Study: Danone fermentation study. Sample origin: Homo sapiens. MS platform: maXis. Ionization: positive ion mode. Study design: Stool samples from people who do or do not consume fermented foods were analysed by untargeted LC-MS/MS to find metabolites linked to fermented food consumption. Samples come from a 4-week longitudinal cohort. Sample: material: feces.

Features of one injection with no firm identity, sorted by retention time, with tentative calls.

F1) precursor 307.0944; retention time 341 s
strong (above 33% of base peak) | 307.0940 [C17H16NaO4+ (precursor)]
medium (8-33%) | 81.0705 [C6H9+], 95.0855 [C7H11+], 109.1012, 135.1168, 163.0749 [C10H11O2+]
weak (below 8%) | 77.0399, 79.0548 [C6H7+], 83.0873, 91.0545 [C7H7+], 93.0692 [C7H9+], 105.0348, 105.0716, 106.0390, 107.0855 [C8H11+], 110.1016, 111.1144, 119.0877, 121.1002 [C9H13+], 149.1298, 164.0763, 165.0901 [C10H13O2+], 171.1052, 228.9817, 231.2143, 249.2233, 291.1998, 305.3042
Result: Likely formula C17H16O4 ([M+Na]+, ion C17H16NaO4+). Confidence 0.73.
Candidates for C17H16O4 [M+Na]+, with the chance of each: CC(COC(=O)c1ccccc1)OC(=O)c1ccccc1 (17%) | 3-benzoyloxypropyl benzoate, O=C(OCCCOC(=O)c1ccccc1)c1ccccc1 (15%) | CC1=CC(=O)C(CCCC2=CC(=O)C(C)=CC2=O)=CC1=O (9%) | something else (59%)

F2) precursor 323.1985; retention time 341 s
strong (above 33% of base peak) | 137.0001 [C3H6O4P+], 211.0726 [C7H16O5P+]
medium (8-33%) | 155.0108 [C3H8O5P+], 267.1364 [C11H24O5P+ (C4H8 lost)], 323.1987 [C15H32O5P+ (precursor)]
weak (below 8%) | 193.0617 [C7H14O4P+], 249.1264, 268.1365
Result: [M+H]+ of C15H31O5P, probably butyl 3-dibutoxyphosphorylpropanoate, CCCCOC(=O)CCP(=O)(OCCCC)OCCCC. Confidence 0.72.
Candidates for C15H31O5P [M+H]+, with the chance of each: butyl 3-dibutoxyphosphorylpropanoate, CCCCOC(=O)CCP(=O)(OCCCC)OCCCC (72%) | something else (28%)

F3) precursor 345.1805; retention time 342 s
strong (above 33% of base peak) | 345.1801 [C15H31NaO5P+ (precursor)]
medium (8-33%) | 163.0734, 289.1152
weak (below 8%) | 81.0713, 91.0562, 105.0365, 109.1005 [C8H13+], 114.0916, 119.0472, 149.0591 [C9H9O2+], 150.1344, 162.9773 [C2H5NaO5P+], 164.0764, 165.0905 [C10H13O2+], 165.1334, 179.0033, 188.0783, 191.1756, 215.1243, 233.0560 [C7H15NaO5P+], 290.1246, 293.3065, 297.2227, 305.1740, 309.2433, 325.6605, 326.2410, 343.0723
Result: Tentatively butyl 3-dibutoxyphosphorylpropanoate, CCCCOC(=O)CCP(=O)(OCCCC)OCCCC (C15H31O5P, [M+Na]+). This ion alone may not settle the call. Confidence 0.68.

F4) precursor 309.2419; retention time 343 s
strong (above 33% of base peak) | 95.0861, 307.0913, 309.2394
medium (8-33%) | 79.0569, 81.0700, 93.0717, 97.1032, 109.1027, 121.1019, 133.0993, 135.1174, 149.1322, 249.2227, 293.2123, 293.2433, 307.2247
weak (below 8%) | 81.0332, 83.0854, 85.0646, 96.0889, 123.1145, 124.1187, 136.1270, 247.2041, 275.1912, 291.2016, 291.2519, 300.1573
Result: Small ions: 149.1322 C11H17+, 135.1174 C10H15+, 121.1019 C9H13+, 95.0861 C7H11+, 83.0854 C6H11+, 81.0700 C6H9+.

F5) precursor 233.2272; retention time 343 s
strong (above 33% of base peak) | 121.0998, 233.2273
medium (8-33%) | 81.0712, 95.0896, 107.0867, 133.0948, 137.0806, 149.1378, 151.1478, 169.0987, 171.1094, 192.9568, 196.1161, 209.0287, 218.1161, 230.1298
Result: Composition C17H29+; not identified further. This scan alone may not settle the call.

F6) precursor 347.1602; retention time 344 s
strong (above 33% of base peak) | 347.1586 [C14H29NaO6P+ (precursor)]
medium (8-33%) | 291.0976 [C10H21NaO6P+ (C4H8 lost)]
weak (below 8%) | 149.0234, 155.0669 [C6H12NaO3+], 164.0843, 169.1614, 177.0281 [C4H11NaO4P+], 179.1463, 234.9829, 235.0348 [C6H13NaO6P+], 263.0979, 270.8328, 277.1524 [C11H27NaO4P+ (C3H2O2 lost)], 278.7487, 285.2563, 289.1174 [C11H23NaO5P+ (C3H6O lost)], 321.0644, 327.1784, 345.1837
Result: Ion formula probably C14H29NaO6P+. This scan alone may not settle the call. Confidence 0.84.

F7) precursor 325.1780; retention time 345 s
strong (above 33% of base peak) | 138.9792 [C2H4O5P+], 156.9903 [C2H6O6P+], 213.0509 [C6H14O6P+]
medium (8-33%) | 95.0872, 98.9828, 136.9980, 269.1176, 323.1850, 325.1810
weak (below 8%) | 138.1369, 153.1224, 156.9675, 157.9962, 171.0265, 193.0542, 267.1352 [C11H24O5P+ (C3H6O lost)], 269.0670, 270.0757, 270.1237, 289.2602, 323.2163, 323.3010
Result: Likely formula C14H29O6P ([M+H]+, ion C14H30O6P+). This scan alone may not settle the call. Confidence 0.82.

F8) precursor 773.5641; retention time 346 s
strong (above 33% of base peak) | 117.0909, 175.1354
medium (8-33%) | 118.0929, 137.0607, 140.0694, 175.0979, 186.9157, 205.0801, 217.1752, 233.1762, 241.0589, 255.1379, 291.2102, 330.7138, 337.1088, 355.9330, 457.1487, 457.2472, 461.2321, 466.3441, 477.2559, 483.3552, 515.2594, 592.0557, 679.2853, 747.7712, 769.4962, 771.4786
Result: Ion formula probably C39H81O14+. This scan alone may not settle the call.

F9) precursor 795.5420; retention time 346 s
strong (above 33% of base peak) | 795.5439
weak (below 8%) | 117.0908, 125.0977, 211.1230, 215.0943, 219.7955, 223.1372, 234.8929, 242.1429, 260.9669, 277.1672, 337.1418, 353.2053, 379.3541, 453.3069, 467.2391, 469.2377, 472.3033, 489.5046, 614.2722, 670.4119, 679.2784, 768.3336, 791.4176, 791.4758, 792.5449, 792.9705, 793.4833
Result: Ion formula probably C39H80NaO14+. This ion alone may not settle the call.

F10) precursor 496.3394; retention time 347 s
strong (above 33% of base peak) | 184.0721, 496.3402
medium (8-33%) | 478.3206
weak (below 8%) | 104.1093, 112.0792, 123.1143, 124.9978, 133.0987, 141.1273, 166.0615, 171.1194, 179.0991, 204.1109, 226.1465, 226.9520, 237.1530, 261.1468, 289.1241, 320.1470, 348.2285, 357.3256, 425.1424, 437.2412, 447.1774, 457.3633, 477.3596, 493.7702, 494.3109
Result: Composition C24H51NO7P+; not identified further.

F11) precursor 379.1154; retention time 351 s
strong (above 33% of base peak) | 163.0758 [C10H11O2+], 379.1149 [C20H20NaO6+ (precursor)]
medium (8-33%) | 105.0355, 164.0792
weak (below 8%) | 377.2632
Result: Ion formula probably C20H20NaO6+. This scan alone may not settle the call. Confidence 0.81.

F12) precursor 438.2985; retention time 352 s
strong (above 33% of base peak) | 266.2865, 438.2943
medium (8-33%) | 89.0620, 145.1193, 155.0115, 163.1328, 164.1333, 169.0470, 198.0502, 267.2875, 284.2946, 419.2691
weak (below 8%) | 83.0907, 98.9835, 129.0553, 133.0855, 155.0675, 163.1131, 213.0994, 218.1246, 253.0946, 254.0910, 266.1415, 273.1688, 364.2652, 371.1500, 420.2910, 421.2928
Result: Small ions: 163.1328 C8H19O3+, 129.0553 C6H9O3+.

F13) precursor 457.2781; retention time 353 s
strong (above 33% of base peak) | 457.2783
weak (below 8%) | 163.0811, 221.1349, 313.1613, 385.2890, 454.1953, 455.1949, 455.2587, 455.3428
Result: Ion formula probably C22H42NaO8+.

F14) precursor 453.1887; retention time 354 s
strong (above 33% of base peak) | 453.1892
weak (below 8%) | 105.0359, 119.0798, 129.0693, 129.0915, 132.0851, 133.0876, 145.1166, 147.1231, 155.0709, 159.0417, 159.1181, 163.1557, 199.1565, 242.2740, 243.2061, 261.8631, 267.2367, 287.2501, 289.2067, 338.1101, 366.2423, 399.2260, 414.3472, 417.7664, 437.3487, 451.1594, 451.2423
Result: Ion formula probably C24H30NaO7+. This scan alone may not settle the call.

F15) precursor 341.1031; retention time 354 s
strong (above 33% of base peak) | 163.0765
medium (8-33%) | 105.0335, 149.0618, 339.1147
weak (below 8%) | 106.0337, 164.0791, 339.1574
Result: Ion formula probably C19H17O6+. This scan alone may not settle the call.

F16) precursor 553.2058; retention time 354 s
strong (above 33% of base peak) | 149.0600 [C9H9O2+], 553.2060 [C28H34NaO10+ (precursor)]
medium (8-33%) | 193.0864 [C11H13O3+]
weak (below 8%) | 150.0646, 242.2879, 341.1003, 550.6645, 551.3266
Result: Tentatively bis[2-(2-benzoyloxyethoxy)ethyl] hexanedioate, O=C(CCCCC(=O)OCCOCCOC(=O)c1ccccc1)OCCOCCOC(=O)c1ccccc1 (C28H34O10, [M+Na]+). Confidence 0.51.
Candidates for C28H34O10 [M+Na]+, with the chance of each: bis[2-(2-benzoyloxyethoxy)ethyl] hexanedioate, O=C(CCCCC(=O)OCCOCCOC(=O)c1ccccc1)OCCOCCOC(=O)c1ccccc1 (51%) | something else (49%)

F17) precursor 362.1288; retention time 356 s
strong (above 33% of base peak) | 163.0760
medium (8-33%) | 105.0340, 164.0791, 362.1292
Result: Ion formula probably C22H21NO2P+. May be an in-source fragment.

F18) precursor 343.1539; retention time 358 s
strong (above 33% of base peak) | 163.0756 [C10H11O2+]
medium (8-33%) | 105.0339 [C7H5O+], 164.0791
Result: Likely Di(propylene glycol) dibenzoate, CC(COCC(C)OC(=O)c1ccccc1)OC(=O)c1ccccc1 or a close isomer (C20H22O5, [M+H]+). Confidence 0.84.
Candidates for C20H22O5 [M+H]+, with the chance of each: Di(propylene glycol) dibenzoate, CC(COCC(C)OC(=O)c1ccccc1)OC(=O)c1ccccc1 (34%) | 2-(2-benzoyloxypropoxy)propyl benzoate, CC(COC(=O)c1ccccc1)OCC(C)OC(=O)c1ccccc1 (11%) | 3-(3-benzoyloxypropoxy)propyl benzoate, O=C(OCCCOCCCOC(=O)c1ccccc1)c1ccccc1 (10%) | 2-(1-benzoyloxypropan-2-yloxy)propyl benzoate, CC(COC(=O)c1ccccc1)OC(C)COC(=O)c1ccccc1 (9%) | something else (36%)

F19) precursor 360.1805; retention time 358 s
strong (above 33% of base peak) | 163.0755 [C10H11O2+]
medium (8-33%) | 105.0340 [C7H5O+], 164.0793
Result: Tentatively Di(propylene glycol) dibenzoate, CC(COCC(C)OC(=O)c1ccccc1)OC(=O)c1ccccc1 (C20H22O5, [M+NH4]+). Confidence 0.51.
Candidates for C20H22O5 [M+NH4]+, with the chance of each: Di(propylene glycol) dibenzoate, CC(COCC(C)OC(=O)c1ccccc1)OC(=O)c1ccccc1 (51%) | 2-(2-benzoyloxypropoxy)propyl benzoate, CC(COC(=O)c1ccccc1)OCC(C)OC(=O)c1ccccc1 (14%) | 2-(1-benzoyloxypropan-2-yloxy)propyl benzoate, CC(COC(=O)c1ccccc1)OC(C)COC(=O)c1ccccc1 (6%) | 3-(3-benzoyloxypropoxy)propyl benzoate, O=C(OCCCOCCCOC(=O)c1ccccc1)c1ccccc1 (4%) | something else (25%)
